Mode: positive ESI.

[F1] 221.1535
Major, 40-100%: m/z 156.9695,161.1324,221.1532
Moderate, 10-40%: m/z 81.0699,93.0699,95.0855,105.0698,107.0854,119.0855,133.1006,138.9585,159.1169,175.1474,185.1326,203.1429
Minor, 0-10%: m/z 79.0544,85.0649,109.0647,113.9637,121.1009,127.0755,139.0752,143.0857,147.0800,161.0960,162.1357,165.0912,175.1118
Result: Ion C14H21O2+, likely [M+H]+ of C14H20O2; structure open. Retention 311 s.
Possible structures for C14H20O2 [M+H]+ (probability): C=C1CCCC2(C)CC3OC(=O)CC3CC12, p=0.10; other, p=0.90
Peaks: 79.0544: C6H7+; 81.0699: C6H9+; 85.0649: C5H9O+; 93.0699: C7H9+; 95.0855: C7H11+; 105.0698: C8H9+; 107.0854: C8H11+; 119.0855: C9H11+; 121.1009: C9H13+; 127.0755: C7H11O2+ (C7H10 lost); 133.1006: C10H13+ (C4H8O2 lost); 143.0857: C11H11+ (C3H10O2 lost); 147.0800: C10H11O+ (C4H10O lost); 159.1169: C12H15+ (C2H6O2 lost); 161.0960: C11H13O+ (C3H8O lost); 161.1324: C12H17+ (C2H4O2 lost); 165.0912: C10H13O2+ (C4H8 lost); 175.1474: C13H19+ (CH2O2 lost); 185.1326: C14H17+ (2 H2O lost); 203.1429: C14H19O+ (H2O lost); 221.1532: precursor

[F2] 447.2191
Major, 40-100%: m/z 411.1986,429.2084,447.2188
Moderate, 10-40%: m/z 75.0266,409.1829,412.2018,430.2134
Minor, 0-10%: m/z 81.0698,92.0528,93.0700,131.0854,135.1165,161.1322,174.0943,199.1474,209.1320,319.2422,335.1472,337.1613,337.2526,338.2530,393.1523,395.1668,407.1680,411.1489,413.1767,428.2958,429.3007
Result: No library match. Candidate ion formulas, none certain: C25H35O5S+ (score 0.34, explains 66%). Precursor loses H2O to 429.2084, 2 H2O to 411.1986. By mass alone: 81.0698 C6H9+. Retention 308 s.

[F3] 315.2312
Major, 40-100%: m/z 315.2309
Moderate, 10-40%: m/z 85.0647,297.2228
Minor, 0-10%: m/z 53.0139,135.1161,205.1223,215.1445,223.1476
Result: [M+H-H2O]+ of C21H32O3; best candidate, uncertain: Alfaxalone, CC(=O)C1CCC2C3CCC4CC(O)CCC4(C)C3C(=O)CC12C. Class: Steroids and steroid derivatives. A better scan would help confirm this. Retention 318 s.
Possible structures (probability): Alfaxalone, CC(=O)C1CCC2C3CCC4CC(O)CCC4(C)C3C(=O)CC12C as [M+H-H2O]+, p=0.70; 5beta-pregn-11-ene-3,20-dione, CC(=O)C1CCC2C3CCC4CC(=O)CCC4(C)C3C=CC12C as [M+H]+, p=0.06; CC(=O)C1CCC2C3CC(=O)C4=CCCCC4(C)C3CCC12C as [M+H]+, p=0.03; CC(=O)C1CCC2C3CC4OC45CC(O)CCC5(C)C3CCC12C as [M+H-H2O]+, p=0.03; 7alpha-hydroxypregnenolone, CC(=O)C1CCC2C3C(O)C=C4CC(O)CCC4(C)C3CCC12C as [M+H-H2O]+, p=0.03; other, p=0.15
Peaks: 85.0647: C5H9O+; 135.1161: C10H15+; 205.1223: C13H17O2+; 315.2309: precursor

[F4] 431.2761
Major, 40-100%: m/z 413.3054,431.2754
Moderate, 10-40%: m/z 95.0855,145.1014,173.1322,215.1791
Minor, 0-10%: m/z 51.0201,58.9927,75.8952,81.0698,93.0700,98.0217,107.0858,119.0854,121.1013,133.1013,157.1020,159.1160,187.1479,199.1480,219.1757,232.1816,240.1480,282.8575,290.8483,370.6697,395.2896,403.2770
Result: Ion formula C24H40NaO5+; adduct and structure open. A better scan would help confirm this. Retention 301 s.

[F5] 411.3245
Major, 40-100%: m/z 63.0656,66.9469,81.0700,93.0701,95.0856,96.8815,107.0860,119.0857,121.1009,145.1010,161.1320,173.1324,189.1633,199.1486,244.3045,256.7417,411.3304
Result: Ion formula C28H43O2+; adduct and structure open. A better scan would help confirm this. Retention 292 s.
Peaks: 81.0700: C6H9+; 93.0701: C7H9+; 95.0856: C7H11+; 107.0860: C8H11+; 119.0857: C9H11+; 121.1009: C9H13+; 145.1010: C11H13+; 161.1320: C12H17+; 173.1324: C13H17+; 189.1633: C14H21+; 199.1486: C15H19+; 411.3304: precursor

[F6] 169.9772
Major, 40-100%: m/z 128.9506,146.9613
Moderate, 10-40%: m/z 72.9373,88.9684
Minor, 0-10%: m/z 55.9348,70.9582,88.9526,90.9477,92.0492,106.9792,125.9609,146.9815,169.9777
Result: Likely inorganic or metal-containing ion. Retention 288 s.

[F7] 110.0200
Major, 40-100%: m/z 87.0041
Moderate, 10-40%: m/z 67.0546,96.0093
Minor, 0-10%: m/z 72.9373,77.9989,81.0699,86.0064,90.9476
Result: Probably not a sample metabolite as such: magnesium adduct ion, MgC2H4N3O+. A better scan would help confirm this. Retention 323 s.

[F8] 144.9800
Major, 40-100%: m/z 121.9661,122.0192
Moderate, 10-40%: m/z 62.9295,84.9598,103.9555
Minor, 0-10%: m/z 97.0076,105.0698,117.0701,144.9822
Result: Likely inorganic or metal-containing ion. Retention 287 s.

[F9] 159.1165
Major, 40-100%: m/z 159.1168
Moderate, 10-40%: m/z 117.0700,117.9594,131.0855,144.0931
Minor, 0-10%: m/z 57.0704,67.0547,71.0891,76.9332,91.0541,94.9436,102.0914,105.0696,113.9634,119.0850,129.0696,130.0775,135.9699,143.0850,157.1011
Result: Ion C12H15+, likely [M+H-H2O]+ of C12H16O; structure open. A better scan would help confirm this. Retention 298 s.
Possible structures for C12H16O [M+H-H2O]+ (probability): 1,6-dimethyl-3,4-dihydro-2H-naphthalen-1-ol, Cc1ccc2c(c1)CCCC2(C)O, p=0.08; 4,6-dimethyl-1,2,3,4-tetrahydronaphthalen-1-ol, Cc1ccc2c(c1)C(C)CCC2O, p=0.08; 2,2,4-trimethyl-1,3-dihydroinden-1-ol, Cc1cccc2c1CC(C)(C)C2O, p=0.04; 2,2,6-trimethyl-1,3-dihydroinden-1-ol, Cc1ccc2c(c1)C(O)C(C)(C)C2, p=0.03; other, p=0.77
Peaks: 57.0704: C4H9+; 67.0547: C5H7+ (C7H8 lost); 91.0541: C7H7+ (C5H8 lost); 105.0696: C8H9+ (C4H6 lost); 117.0700: C9H9+ (C3H6 lost); 119.0850: C9H11+ (C3H4 lost); 129.0696: C10H9+ (C2H6 lost); 131.0855: C10H11+ (C2H4 lost); 143.0850: C11H11+ (CH4 lost); 144.0931: C11H12+•; 159.1168: precursor

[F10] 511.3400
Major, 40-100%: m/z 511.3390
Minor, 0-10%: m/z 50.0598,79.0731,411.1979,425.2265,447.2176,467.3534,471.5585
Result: Tentative composition C30H48NaO5+. A better scan would help confirm this. Retention 308 s.

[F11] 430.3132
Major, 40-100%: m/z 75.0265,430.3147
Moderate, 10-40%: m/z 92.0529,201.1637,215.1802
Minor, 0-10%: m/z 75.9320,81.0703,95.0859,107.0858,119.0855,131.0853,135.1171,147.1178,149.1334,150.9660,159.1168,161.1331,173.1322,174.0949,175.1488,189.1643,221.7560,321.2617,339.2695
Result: Ion C27H44NOS+, likely [M+H-2H2O]+ of C27H47NO3S; structure open. Retention 319 s.
Possible structures for C27H47NO3S [M+H-2H2O]+ (probability): CSCCNC(=O)CCC(C)C1CCC2C3C(O)CC4CC(O)CCC4(C)C3CCC12C, p=0.24; CSCCNC(=O)CCC(C)C1CCC2C3CC(O)C4CC(O)CCC4(C)C3CCC12C (in silico), p=0.11; CSCCNC(=O)CCC(C)C1CCC2C3CCC4CC(O)CCC4(C)C3CC(O)C12C, p=0.04; other, p=0.61
Peaks: 75.0265: C3H7S+; 81.0703: C6H9+; 92.0529: C3H10NS+; 95.0859: C7H11+; 107.0858: C8H11+; 131.0853: C10H11+; 135.1171: C10H15+; 147.1178: C11H15+; 149.1334: C11H17+; 159.1168: C12H15+; 161.1331: C12H17+; 173.1322: C13H17+; 174.0949: C8H16NOS+; 175.1488: C13H19+; 189.1643: C14H21+; 201.1637: C15H21+; 215.1802: C16H23+; 321.2617: C21H37S+; 339.2695: C24H35O+ (C3H9NS lost); 430.3147: precursor

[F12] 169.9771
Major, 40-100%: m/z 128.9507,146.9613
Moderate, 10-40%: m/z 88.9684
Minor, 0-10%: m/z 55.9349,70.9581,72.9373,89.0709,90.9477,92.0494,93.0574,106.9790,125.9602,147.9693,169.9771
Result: Likely inorganic or metal-containing ion. Retention 316 s.

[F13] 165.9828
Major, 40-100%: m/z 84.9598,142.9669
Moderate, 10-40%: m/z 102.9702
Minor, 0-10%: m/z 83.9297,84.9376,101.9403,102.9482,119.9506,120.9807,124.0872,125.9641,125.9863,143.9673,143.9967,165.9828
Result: Likely inorganic or metal-containing ion. Retention 304 s.

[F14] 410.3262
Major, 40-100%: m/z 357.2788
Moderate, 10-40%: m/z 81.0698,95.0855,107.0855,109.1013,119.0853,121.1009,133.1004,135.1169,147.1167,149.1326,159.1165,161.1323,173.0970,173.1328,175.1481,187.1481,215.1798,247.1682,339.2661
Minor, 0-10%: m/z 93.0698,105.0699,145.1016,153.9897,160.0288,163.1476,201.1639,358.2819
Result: Ion C24H44NO4+, likely [M+NH4]+ of C24H40O4; structure open. Class: Steroids and steroid derivatives. Retention 306 s.
Possible structures for C24H40O4 [M+NH4]+ (probability): Deoxycholic acid, CC(CCC(=O)O)C1CCC2C3CCC4CC(O)CCC4(C)C3CC(O)C12C, p=0.26; Hyodeoxycholic acid, CC(CCC(=O)O)C1CCC2C3CC(O)C4CC(O)CCC4(C)C3CCC12C, p=0.09; CC(CCC(=O)O)C1CCC2C3CCC4CC(O)CCC4(C)C3C(O)CC12C, p=0.05; Avideoxycholic acid, CC(CCC(=O)O)C1C(O)CC2C3CCC4CC(O)CCC4(C)C3CCC21C, p=0.04; 1beta,3alpha-Dihydroxy-5beta-cholan-24-oic Acid, CC(CCC(=O)O)C1CCC2C3CCC4CC(O)CC(O)C4(C)C3CCC12C, p=0.03; other, p=0.53
Peaks: 81.0698: C6H9+; 93.0698: C7H9+; 95.0855: C7H11+; 105.0699: C8H9+; 107.0855: C8H11+; 109.1013: C8H13+; 119.0853: C9H11+; 121.1009: C9H13+; 133.1004: C10H13+; 135.1169: C10H15+; 145.1016: C11H13+; 147.1167: C11H15+; 149.1326: C11H17+; 159.1165: C12H15+; 161.1323: C12H17+; 163.1476: C12H19+; 173.0970: C12H13O+; 173.1328: C13H17+; 175.1481: C13H19+; 187.1481: C14H19+; 201.1639: C15H21+; 215.1798: C16H23+; 357.2788: C24H37O2+ (2 H2O + NH3 lost)

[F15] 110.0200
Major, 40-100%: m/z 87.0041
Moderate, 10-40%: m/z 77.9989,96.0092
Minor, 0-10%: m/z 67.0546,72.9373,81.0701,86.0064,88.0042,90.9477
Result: Probably not a sample metabolite as such: magnesium adduct ion, MgC2H4N3O+. A better scan would help confirm this. Retention 301 s.

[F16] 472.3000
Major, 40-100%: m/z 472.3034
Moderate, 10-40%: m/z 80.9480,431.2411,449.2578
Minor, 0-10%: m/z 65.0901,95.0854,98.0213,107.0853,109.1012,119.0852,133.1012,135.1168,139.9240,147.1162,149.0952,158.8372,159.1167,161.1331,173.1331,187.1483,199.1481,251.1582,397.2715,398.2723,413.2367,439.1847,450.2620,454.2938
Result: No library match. Formula: undetermined. By mass alone: 173.1331 C13H17+, 135.1168 C10H15+. Retention 309 s.

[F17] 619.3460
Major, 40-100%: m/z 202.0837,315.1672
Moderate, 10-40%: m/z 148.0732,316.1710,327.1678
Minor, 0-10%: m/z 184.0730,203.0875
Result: Likely Stercobilinogen, CCC1C(=O)NC(Cc2[nH]c(Cc3[nH]c(CC4NC(=O)C(C)C4CC)c(C)c3CCC(=O)O)c(CCC(=O)O)c2C)C1C (C33H48N4O6, [M+Na]+). Retention 309 s.
Possible structures for C33H48N4O6 [M+Na]+ (probability): Stercobilinogen, CCC1C(=O)NC(Cc2[nH]c(Cc3[nH]c(CC4NC(=O)C(C)C4CC)c(C)c3CCC(=O)O)c(CCC(=O)O)c2C)C1C, p=0.77; other, p=0.23
Peaks: 148.0732: C7H11NNaO+; 202.0837: C10H13NNaO2+; 327.1678: C17H24N2NaO3+

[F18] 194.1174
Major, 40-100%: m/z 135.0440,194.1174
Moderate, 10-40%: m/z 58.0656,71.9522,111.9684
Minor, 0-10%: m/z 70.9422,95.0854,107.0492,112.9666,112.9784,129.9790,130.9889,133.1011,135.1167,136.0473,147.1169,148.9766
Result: Ion C11H16NO2+, likely [M]+ of C11H16NO2; structure open. Retention 323 s.
Possible structures for C11H16NO2 [M]+ (probability): (4-carboxyphenyl)methyl-trimethylazanium, C[N+](C)(C)Cc1ccc(C(=O)O)cc1, p=0.48; (3-carboxyphenyl)methyl-trimethylazanium, C[N+](C)(C)Cc1cccc(C(=O)O)c1, p=0.03; other, p=0.49
Peaks: 58.0656: C3H8N+; 107.0492: C7H7O+ (C4H9NO lost); 135.0440: C8H7O2+ (C3H9N lost); 135.1167: C10H15+ (CHNO2 lost); 194.1174: precursor

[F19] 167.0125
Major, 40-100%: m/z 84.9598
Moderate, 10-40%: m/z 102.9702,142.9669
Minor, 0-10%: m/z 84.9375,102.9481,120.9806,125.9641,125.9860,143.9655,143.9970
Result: Likely inorganic or metal-containing ion. Retention 293 s.

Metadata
Sample origin: Rattus
Acquired on: Q Exactive
Preparation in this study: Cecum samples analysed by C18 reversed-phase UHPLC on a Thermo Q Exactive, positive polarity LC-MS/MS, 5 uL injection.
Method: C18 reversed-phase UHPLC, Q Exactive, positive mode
Material: cecum
Study: SEED - Rat Cecum
Accession: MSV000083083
